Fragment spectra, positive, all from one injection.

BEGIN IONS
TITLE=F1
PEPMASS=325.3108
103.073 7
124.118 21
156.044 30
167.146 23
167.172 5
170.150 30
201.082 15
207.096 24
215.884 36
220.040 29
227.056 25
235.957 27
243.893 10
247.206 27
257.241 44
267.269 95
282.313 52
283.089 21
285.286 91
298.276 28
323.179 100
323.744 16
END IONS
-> Ion formula probably C21H41O2+. A better scan would help confirm this. Some main peaks are unassigned, so the spectrum may be mixed. Elutes at 489 s.

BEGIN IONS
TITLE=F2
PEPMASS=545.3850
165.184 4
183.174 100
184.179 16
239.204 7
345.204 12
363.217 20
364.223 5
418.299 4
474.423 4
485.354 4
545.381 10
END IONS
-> Ion formula probably C33H53O6+. Another ion of the same compound would help confirm this. Confidence 0.68. Elutes at 490 s.
Assigned peaks: 183.174 = C12H23O+; 345.204 = C21H29O4+; 363.217 = C21H31O5+; 545.381 = precursor

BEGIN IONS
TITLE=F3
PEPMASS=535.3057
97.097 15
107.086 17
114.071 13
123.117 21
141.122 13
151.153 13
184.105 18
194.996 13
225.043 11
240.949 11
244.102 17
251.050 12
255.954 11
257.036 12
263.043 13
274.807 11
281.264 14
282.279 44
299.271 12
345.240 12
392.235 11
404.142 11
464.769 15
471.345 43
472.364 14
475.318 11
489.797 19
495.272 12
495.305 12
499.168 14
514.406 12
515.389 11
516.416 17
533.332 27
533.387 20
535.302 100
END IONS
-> No formula scored well. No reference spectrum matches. Elutes at 490 s.

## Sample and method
Organism or sample type: Homo sapiens
MS platform: maXis
Extract: methanol-water (4:1)
Method: C18 reverse phase, ESI positive, maXis
Clinical group: severe dental caries
Material: saliva
Dentition stage: Primary
Title: Children Saliva
Tags: Saliva Childhood Caries Health
